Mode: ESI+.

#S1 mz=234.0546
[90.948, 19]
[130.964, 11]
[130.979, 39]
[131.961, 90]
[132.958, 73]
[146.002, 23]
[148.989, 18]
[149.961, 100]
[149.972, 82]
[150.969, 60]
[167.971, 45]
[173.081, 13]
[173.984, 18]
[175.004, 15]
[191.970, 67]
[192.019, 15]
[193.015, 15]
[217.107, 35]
Reads as iron adduct ion (FeC8H18O4+). The spectrum may be mixed. RT 7.5 min. Energy setting: 30.

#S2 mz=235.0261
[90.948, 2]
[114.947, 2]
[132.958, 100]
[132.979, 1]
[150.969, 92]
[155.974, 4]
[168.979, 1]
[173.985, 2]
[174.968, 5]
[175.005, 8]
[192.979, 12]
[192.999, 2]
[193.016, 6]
Likely inorganic or metal-containing ion. The spectrum may be mixed. RT 7.5 min. Energy setting: 30.

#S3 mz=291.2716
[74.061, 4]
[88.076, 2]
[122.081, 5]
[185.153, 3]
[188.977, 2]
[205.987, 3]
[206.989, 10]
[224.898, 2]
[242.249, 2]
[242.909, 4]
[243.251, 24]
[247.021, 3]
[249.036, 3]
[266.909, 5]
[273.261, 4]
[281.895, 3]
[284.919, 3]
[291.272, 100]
Mass differences fit H2O to 273.261. Small ions: 88.076 C4H10NO+, 74.061 C3H8NO+. No formula scored well. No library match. RT 7.5 min. Energy setting: 30.

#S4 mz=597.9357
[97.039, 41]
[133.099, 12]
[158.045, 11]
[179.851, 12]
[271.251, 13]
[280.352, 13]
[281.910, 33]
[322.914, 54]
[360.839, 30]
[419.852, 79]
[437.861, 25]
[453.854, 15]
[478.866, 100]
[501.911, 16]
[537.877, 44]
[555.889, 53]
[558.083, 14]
Likely inorganic or metal-containing ion. RT 7.5 min. Energy setting: 30.

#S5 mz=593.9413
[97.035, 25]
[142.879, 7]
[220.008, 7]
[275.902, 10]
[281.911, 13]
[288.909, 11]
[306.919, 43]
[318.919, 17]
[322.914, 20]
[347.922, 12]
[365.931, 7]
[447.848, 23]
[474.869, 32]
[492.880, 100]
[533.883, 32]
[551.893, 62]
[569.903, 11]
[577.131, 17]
Likely inorganic or metal-containing ion. RT 7.5 min. Energy setting: 30.

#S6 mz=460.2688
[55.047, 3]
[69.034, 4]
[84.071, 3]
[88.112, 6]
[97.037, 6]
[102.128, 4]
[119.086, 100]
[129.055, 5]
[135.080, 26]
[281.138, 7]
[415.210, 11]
Formula candidates: C26H38NO6+ (67% of fragment height). If C26H38NO6+: fragments: 135.080 C9H11O+, 129.055 C6H9O3+, 119.086 C9H11+, 88.112 C5H14N+, 69.034 C4H5O+. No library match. RT 7.5 min. Energy setting: 30.

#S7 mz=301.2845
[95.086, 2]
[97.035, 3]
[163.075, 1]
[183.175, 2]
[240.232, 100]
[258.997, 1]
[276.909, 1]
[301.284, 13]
Ion formula C17H37N2O2+; adduct and structure open. RT 7.5 min. Energy setting: 30.

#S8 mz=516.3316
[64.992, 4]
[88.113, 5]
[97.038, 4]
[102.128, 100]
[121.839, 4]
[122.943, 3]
Formula candidates: C30H46NO6+ (62% of fragment height). If C30H46NO6+: main product ions: 102.128 C6H16N+, 88.113 C5H14N+. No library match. RT 7.6 min. Energy setting: 30.

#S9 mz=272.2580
[57.071, 8] = C4H9+
[58.066, 6] = C3H8N+
[71.086, 6] = C5H11+
[97.038, 4]
[98.976, 23]
[100.076, 3] = C5H10NO+
[104.071, 13] = C4H10NO2+
[107.086, 3] = C8H11+
[116.986, 11]
[119.086, 11] = C9H11+
[125.096, 4] = C8H13O+
[131.085, 7]
[134.996, 5]
[135.117, 3] = C10H15+
[163.112, 7]
[254.211, 3]
[254.247, 15] = C16H32NO+ loss of H2O
[272.258, 100] = C16H34NO2+ precursor
Ion formula C16H34NO2+; adduct and structure open. RT 7.6 min. Energy setting: 30.
Structure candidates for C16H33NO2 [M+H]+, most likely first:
- 2-(Dodecyldimethylammonio)acetate, CCCCCCCCCCCC[N+](C)(C)CC(=O)[O-] 0.25
- none of these 0.75

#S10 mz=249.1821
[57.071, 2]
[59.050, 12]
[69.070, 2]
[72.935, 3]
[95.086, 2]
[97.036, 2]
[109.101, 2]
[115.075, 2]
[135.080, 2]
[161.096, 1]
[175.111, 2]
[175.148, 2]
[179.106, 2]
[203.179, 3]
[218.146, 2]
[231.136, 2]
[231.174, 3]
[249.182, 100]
Ion formula C14H26NaO2+; adduct and structure open. Another ion of the same compound would help confirm this. RT 7.6 min. Energy setting: 30.

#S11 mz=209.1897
[57.071, 9] = C4H9+
[59.050, 6] = C3H7O+
[83.086, 9] = C6H11+
[85.102, 5] = C6H13+
[93.070, 6] = C7H9+
[95.086, 23] = C7H11+
[107.086, 10] = C8H11+
[109.101, 12] = C8H13+
[111.081, 6] = C7H11O+ loss of C7H14
[121.101, 8] = C9H13+ loss of C5H12O
[125.096, 19] = C8H13O+ loss of C6H12
[135.117, 20] = C10H15+ loss of C4H10O
[139.112, 5] = C9H15O+ loss of C5H10
[149.023, 9]
[149.133, 5] = C11H17+ loss of C3H8O
[153.127, 26] = C10H17O+ loss of C4H8
[167.143, 6] = C11H19O+ loss of C3H6
[209.190, 100] = C14H25O+ precursor
Ion formula C14H25O+; adduct and structure open. RT 7.6 min. Energy setting: 30.
Structure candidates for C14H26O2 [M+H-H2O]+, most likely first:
- 2,4,7,9-Tetramethyl-5-decyne-4,7-diol, CC(C)CC(C)(O)C#CC(C)(O)CC(C)C 0.30
- none of these 0.70

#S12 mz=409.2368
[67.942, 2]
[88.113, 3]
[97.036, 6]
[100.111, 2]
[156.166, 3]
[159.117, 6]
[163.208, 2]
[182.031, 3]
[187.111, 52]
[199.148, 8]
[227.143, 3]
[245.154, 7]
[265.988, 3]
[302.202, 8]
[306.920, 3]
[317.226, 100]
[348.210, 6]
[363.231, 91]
Ion formula C26H33O4+; adduct and structure open. RT 7.6 min. Energy setting: 30.

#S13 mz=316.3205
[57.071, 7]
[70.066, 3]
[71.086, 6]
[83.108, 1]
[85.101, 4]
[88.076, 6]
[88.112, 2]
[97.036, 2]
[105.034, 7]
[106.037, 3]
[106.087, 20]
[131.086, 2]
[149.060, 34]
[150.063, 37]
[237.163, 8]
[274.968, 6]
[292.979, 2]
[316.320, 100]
Ion formula C19H42NO2+; adduct and structure open. RT 7.6 min. Energy setting: 30.

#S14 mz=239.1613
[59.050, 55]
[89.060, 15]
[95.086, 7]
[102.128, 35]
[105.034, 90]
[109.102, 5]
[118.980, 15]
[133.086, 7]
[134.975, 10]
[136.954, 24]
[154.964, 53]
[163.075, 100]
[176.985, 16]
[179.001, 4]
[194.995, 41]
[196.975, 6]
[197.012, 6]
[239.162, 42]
Tentative composition C12H24NaO3+. The call may need more than this one scan. Much of the strong signal is not assigned to this ion. The spectrum may be mixed. RT 7.6 min. Energy setting: 30.

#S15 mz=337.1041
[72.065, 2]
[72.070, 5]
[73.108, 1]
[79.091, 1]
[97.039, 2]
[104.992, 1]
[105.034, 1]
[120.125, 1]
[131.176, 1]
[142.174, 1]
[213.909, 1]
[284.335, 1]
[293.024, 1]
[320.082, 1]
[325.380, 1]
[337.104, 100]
Ion formula C18H18NaO5+; adduct and structure open. Another ion of the same compound would help confirm this. RT 7.6 min. Energy setting: 30.

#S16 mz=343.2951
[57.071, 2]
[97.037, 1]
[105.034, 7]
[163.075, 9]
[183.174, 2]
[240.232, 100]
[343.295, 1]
Ion formula C19H39N2O3+; adduct and structure open. RT 7.6 min. Energy setting: 30.

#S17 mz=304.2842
[56.050, 5] = C3H6N+
[57.071, 6] = C4H9+
[58.066, 13] = C3H8N+
[69.071, 2] = C5H9+
[71.086, 4] = C5H11+
[74.061, 9] = C3H8NO+
[85.102, 3] = C6H13+
[86.061, 3] = C4H8NO+
[88.076, 4] = C4H10NO+
[91.055, 29] = C7H7+
[97.036, 3]
[111.117, 1]
[118.086, 3] = C5H12NO2+
[122.081, 16] = C4H12NO3+
[212.237, 18] = C14H30N+ loss of C3H8O3
[256.263, 31]
[286.274, 3]
[304.286, 100] = C17H38NO3+ precursor
Ion formula C17H38NO3+; adduct and structure open. RT 7.6 min. Energy setting: 30.

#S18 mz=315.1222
[88.113, 1]
[97.036, 1]
[105.034, 15] = C7H5O+
[149.060, 100] = C9H9O2+
Likely Diethylene glycol dibenzoate, O=C(OCCOCCOC(=O)c1ccccc1)c1ccccc1 or a close isomer (C18H18O5, [M+H]+). RT 7.6 min. Energy setting: 30.
Structure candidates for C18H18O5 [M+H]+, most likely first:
- Diethylene glycol dibenzoate, O=C(OCCOCCOC(=O)c1ccccc1)c1ccccc1 0.37
- none of these 0.63

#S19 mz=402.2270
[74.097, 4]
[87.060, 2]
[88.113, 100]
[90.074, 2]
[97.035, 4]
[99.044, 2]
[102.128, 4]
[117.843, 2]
Small ions: 88.113 C5H14N+. Formula candidates: C23H32NO5+ (71% of fragment height). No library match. RT 7.6 min. Energy setting: 30.

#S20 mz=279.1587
[57.071, 25] = C4H9+
[104.993, 10]
[149.023, 100] = C8H5O3+
[167.033, 2]
[M+H]+ of C16H22O4; a weak lead is Dibutyl phthalate, CCCCOC(=O)c1ccccc1C(=O)OCCCC or something close to it. Class: Benzene and substituted derivatives. RT 7.7 min. Energy setting: 30.
Structure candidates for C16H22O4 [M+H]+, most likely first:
- Dibutyl phthalate, CCCCOC(=O)c1ccccc1C(=O)OCCCC 0.52
- Diisobutyl phthalate, CC(C)COC(=O)c1ccccc1C(=O)OCC(C)C 0.15
- none of these 0.33

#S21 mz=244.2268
[57.071, 35] = C4H9+
[59.050, 16] = C3H7O+
[62.061, 19]
[69.071, 19] = C5H9+
[71.968, 16]
[83.086, 21] = C6H11+
[93.070, 19] = C7H9+
[95.086, 100] = C7H11+
[97.065, 26] = C6H9O+
[107.086, 32] = C8H11+
[109.101, 68] = C8H13+
[121.102, 21] = C9H13+
[125.096, 17] = C8H13O+
[135.117, 100]
[153.127, 70]
[191.179, 20] = C14H23+ loss of 2 H2O + NH3
[209.189, 14]
[226.179, 25]
Ion C14H30NO2+, likely [M+NH4]+ of C14H26O2; structure open. RT 7.7 min. Energy setting: 30.

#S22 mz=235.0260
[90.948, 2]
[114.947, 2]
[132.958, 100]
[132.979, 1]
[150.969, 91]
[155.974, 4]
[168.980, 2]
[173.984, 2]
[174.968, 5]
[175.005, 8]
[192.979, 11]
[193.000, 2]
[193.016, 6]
Likely inorganic or metal-containing ion. The spectrum may be mixed. RT 7.7 min. Energy setting: 30.

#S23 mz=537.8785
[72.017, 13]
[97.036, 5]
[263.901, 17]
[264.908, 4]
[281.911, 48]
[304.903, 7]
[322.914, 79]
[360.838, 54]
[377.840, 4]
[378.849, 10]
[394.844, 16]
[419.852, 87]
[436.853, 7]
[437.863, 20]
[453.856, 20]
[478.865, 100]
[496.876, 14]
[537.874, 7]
Likely inorganic or metal-containing ion. RT 7.7 min. Energy setting: 30.

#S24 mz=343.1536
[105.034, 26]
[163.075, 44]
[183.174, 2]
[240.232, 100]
Tentative composition C20H23O5+. Much of the strong signal is not assigned to this ion. The spectrum may be mixed. RT 7.7 min. Energy setting: 30.

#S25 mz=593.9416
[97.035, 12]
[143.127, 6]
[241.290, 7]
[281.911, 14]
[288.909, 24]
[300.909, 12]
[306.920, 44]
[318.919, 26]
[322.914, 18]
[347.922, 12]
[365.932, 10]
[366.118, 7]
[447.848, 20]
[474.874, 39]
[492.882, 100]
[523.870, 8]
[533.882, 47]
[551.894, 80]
Likely inorganic or metal-containing ion. RT 7.7 min. Energy setting: 30.

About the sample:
Species: Mus musculus
MS platform: Thermo Q Exactive Plus Orbitrap
Study design: Mouse N2A cells lacking Piezo1 were transfected with an empty tdTomato vector (mock), TMEM120A or TMEM120B. Lipid profiles were compared to test whether TMEM120A changes cellular lipid content, which could explain its inhibition of PIEZO2 channels.
Strain: N2A Piezo1 knockout cell line
Time: 48 hours after transfection
Method: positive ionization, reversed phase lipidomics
Material: Neuro2A cells
Sample metadata: chromatography: Reversed phase; Agilent InfinityLab Poroshell 120 EC-C18 (100 x 3mm,2.7um)
Dataset: Analysis of lipid profiles of N2A-Pz1-KO cells expressing tdTOMATO-vector (mock), TMEM120A, or TMEM120B
Accession: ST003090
